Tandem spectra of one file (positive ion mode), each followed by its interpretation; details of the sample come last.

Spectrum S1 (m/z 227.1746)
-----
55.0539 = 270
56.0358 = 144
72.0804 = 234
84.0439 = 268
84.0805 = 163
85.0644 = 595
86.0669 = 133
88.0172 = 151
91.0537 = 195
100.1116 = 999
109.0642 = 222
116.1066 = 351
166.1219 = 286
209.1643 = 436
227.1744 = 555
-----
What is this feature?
Likely formula C12H22N2O2 ([M+H]+, ion C12H23N2O2+). The spectrum may be mixed. Elutes at 173 s. Collision energy 35.
Fragment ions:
55.0539 = C4H7+
72.0804 = C4H10N+
84.0439 = C4H6NO+
84.0805 = C5H10N+
85.0644 = C5H9O+
91.0537 = C7H7+
100.1116 = C6H14N+
109.0642 = C7H9O+
116.1066 = C6H14NO+
166.1219 = C10H16NO+
209.1643 = C12H21N2O+
227.1744 = C12H23N2O2+ precursor

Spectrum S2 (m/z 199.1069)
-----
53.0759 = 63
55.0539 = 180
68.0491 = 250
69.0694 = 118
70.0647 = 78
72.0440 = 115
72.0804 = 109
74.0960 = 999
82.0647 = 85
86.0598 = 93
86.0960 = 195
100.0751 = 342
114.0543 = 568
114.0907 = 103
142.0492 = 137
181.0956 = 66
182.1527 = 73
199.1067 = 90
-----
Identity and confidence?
Likely formula C9H14N2O3 ([M+H]+, ion C9H15N2O3+). Likely class: Carboxylic acids and derivatives. The spectrum may be mixed. Elutes at 176 s. Collision energy 35.
Fragment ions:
55.0539 = C4H7+
68.0491 = C4H6N+
69.0694 = C5H9+
70.0647 = C4H8N+
72.0440 = C3H6NO+
72.0804 = C4H10N+
74.0960 = C4H12N+
82.0647 = C5H8N+
86.0598 = C4H8NO+
86.0960 = C5H12N+
100.0751 = C5H10NO+
114.0543 = C5H8NO2+
114.0907 = C6H12NO+
142.0492 = C6H8NO3+
181.0956 = C9H13N2O2+
199.1067 = C9H15N2O3+ precursor

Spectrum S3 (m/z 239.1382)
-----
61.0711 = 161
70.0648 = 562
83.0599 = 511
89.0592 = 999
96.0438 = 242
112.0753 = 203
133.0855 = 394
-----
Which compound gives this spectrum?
Likely formula C12H18N2O3 ([M+H]+, ion C12H19N2O3+). The spectrum may be mixed. Elutes at 168 s. Collision energy 35.
Candidates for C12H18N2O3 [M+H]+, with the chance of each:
CC(=O)N1CCCC1C(=O)N1CCCC1C=O, p=0.46
none of these, p=0.54
Fragment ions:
70.0648 = C4H8N+
83.0599 = C4H7N2+
96.0438 = C5H6NO+
112.0753 = C6H10NO+

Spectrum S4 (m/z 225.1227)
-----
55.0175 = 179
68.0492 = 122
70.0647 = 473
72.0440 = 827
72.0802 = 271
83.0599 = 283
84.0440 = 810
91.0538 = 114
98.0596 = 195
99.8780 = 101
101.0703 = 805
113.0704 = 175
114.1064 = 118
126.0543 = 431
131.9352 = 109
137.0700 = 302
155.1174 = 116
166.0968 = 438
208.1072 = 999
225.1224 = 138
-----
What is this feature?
Ion formula probably C11H17N2O3+. The spectrum may be mixed. Elutes at 174 s. Collision energy 35.
Fragment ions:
55.0175 = C3H3O+
68.0492 = C4H6N+
70.0647 = C4H8N+
72.0440 = C3H6NO+
72.0802 = C4H10N+
83.0599 = C4H7N2+
84.0440 = C4H6NO+
91.0538 = C7H7+
98.0596 = C5H8NO+
101.0703 = C4H9N2O+
113.0704 = C5H9N2O+
126.0543 = C6H8NO2+
137.0700 = C7H9N2O+
155.1174 = C8H15N2O+
225.1224 = C11H17N2O3+ precursor

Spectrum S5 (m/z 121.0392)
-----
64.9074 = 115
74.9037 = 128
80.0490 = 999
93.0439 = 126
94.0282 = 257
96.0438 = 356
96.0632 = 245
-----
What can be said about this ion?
Ion formula C6H5N2O+; adduct and structure open. A better scan would help confirm this. Much of the strong signal is not assigned to this ion. Elutes at 172 s. Collision energy 35.

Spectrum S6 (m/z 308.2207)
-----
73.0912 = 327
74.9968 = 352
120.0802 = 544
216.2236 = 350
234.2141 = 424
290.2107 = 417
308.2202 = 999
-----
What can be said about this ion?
Ion formula probably C18H30NO3+. Elutes at 163 s. Collision energy 35.

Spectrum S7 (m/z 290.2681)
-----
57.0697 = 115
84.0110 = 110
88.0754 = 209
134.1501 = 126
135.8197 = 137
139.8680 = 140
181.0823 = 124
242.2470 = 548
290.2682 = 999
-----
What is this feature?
Ion formula C16H36NO3+; adduct and structure open. A better scan would help confirm this. Elutes at 163 s. Collision energy 35.
Candidates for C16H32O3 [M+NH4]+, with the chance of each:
16-hydroxypalmitic acid, O=C(O)CCCCCCCCCCCCCCCO, p=0.25
none of these, p=0.75
Fragment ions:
57.0697 = C4H9+
88.0754 = C4H10NO+
242.2470 = C15H32NO+
290.2682 = C16H36NO3+ precursor

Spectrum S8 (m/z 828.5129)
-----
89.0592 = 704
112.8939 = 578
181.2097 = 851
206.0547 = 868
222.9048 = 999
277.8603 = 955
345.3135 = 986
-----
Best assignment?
Ion formula probably C36H78NO19+. A better scan would help confirm this. Much of the strong signal is not assigned to this ion. Elutes at 173 s. Collision energy 35.

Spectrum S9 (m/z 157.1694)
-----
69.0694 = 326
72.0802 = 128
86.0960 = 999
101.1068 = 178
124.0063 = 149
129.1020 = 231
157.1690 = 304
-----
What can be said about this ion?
Likely formula C9H20N2 ([M+H]+, ion C9H21N2+). The spectrum may be mixed. Elutes at 162 s. Collision energy 35.
Fragment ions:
69.0694 = C5H9+
72.0802 = C4H10N+
86.0960 = C5H12N+
101.1068 = C5H13N2+
157.1690 = C9H21N2+ precursor

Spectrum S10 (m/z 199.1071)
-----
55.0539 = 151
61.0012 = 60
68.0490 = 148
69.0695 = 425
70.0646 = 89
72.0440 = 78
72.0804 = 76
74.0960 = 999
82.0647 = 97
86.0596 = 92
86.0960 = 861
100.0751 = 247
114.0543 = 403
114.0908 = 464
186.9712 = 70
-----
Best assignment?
Likely formula C9H14N2O3 ([M+H]+, ion C9H15N2O3+). The spectrum may be mixed. Elutes at 173 s. Collision energy 35.
Fragment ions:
55.0539 = C4H7+
68.0490 = C4H6N+
69.0695 = C5H9+
70.0646 = C4H8N+
72.0440 = C3H6NO+
72.0804 = C4H10N+
74.0960 = C4H12N+
82.0647 = C5H8N+
86.0596 = C4H8NO+
86.0960 = C5H12N+
100.0751 = C5H10NO+
114.0543 = C5H8NO2+
114.0908 = C6H12NO+

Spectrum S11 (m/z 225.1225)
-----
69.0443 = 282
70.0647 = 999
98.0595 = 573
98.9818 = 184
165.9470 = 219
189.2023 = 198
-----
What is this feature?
Ion formula probably C11H17N2O3+. Elutes at 169 s. Collision energy 35.
Fragment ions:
69.0443 = C3H5N2+
70.0647 = C4H8N+
98.0595 = C5H8NO+

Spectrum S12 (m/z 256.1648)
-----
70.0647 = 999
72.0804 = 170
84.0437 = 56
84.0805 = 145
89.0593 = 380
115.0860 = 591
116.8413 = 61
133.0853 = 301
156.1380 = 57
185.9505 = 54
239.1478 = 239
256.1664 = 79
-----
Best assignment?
Likely formula C12H21N3O3 ([M+H]+, ion C12H22N3O3+). Likely class: Carboxylic acids and derivatives. A better scan would help confirm this. The spectrum may be mixed. Elutes at 161 s. Collision energy 35.
Fragment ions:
70.0647 = C4H8N+
72.0804 = C4H10N+
84.0437 = C4H6NO+
84.0805 = C5H10N+
115.0860 = C5H11N2O+
156.1380 = C9H18NO+
256.1664 = C12H22N3O3+ precursor

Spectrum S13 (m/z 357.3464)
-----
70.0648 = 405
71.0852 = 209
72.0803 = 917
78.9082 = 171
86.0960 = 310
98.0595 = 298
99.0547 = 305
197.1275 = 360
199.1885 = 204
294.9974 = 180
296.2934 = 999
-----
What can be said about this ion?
Ion formula probably C21H45N2O2+. Elutes at 163 s. Collision energy 35.
Candidates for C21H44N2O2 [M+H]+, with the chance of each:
3-(hexadecanoylamino)-N,N-dimethylpropan-1-amine oxide, CCCCCCCCCCCCCCCC(=O)NCCC[N+](C)(C)[O-], p=0.20
N,N-dibutyl-5-(dibutylamino)-4-hydroxypentanamide, CCCCN(CCCC)CC(O)CCC(=O)N(CCCC)CCCC, p=0.03
none of these, p=0.77
Fragment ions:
70.0648 = C4H8N+
71.0852 = C5H11+
72.0803 = C4H10N+
86.0960 = C5H12N+
98.0595 = C5H8NO+
99.0547 = C4H7N2O+
296.2934 = C19H38NO+

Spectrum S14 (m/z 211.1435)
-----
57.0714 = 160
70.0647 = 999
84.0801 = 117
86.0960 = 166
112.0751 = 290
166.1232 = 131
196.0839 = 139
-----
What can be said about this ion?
Likely formula C11H18N2O2 ([M+H]+, ion C11H19N2O2+). Likely class: Carboxylic acids and derivatives. The spectrum may be mixed. Elutes at 165 s. Collision energy 35.
Candidates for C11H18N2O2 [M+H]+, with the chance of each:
Cyclo(proline-leucine), CC(C)CC1NC(=O)C2CCCN2C1=O, p=0.35
none of these, p=0.65
Fragment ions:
70.0647 = C4H8N+
84.0801 = C5H10N+
86.0960 = C5H12N+
112.0751 = C6H10NO+

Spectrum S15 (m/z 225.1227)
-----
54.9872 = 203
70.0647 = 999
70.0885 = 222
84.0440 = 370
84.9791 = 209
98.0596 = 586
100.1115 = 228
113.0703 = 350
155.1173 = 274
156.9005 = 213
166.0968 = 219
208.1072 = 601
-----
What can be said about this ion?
Ion formula probably C11H17N2O3+. Elutes at 172 s. Collision energy 35.
Fragment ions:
70.0647 = C4H8N+
84.0440 = C4H6NO+
98.0596 = C5H8NO+
100.1115 = C6H14N+
113.0703 = C5H9N2O+
155.1173 = C8H15N2O+

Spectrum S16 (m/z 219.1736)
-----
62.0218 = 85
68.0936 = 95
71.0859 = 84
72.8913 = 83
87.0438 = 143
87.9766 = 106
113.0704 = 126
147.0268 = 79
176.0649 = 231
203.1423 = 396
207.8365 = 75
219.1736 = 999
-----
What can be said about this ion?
Ion formula probably C15H23O+. The spectrum may be mixed. Elutes at 163 s. Collision energy 35.

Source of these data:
Species: Homo sapiens
MS platform: Obitrap ID-X Tribrid
Method: HILIC, positive ESI, metabolomics
Time: 2-10 days (fresh, pre-placement)
Clinical group: deceased body donor
Material: tibial bone
Decomposition stage: Fresh
Dataset: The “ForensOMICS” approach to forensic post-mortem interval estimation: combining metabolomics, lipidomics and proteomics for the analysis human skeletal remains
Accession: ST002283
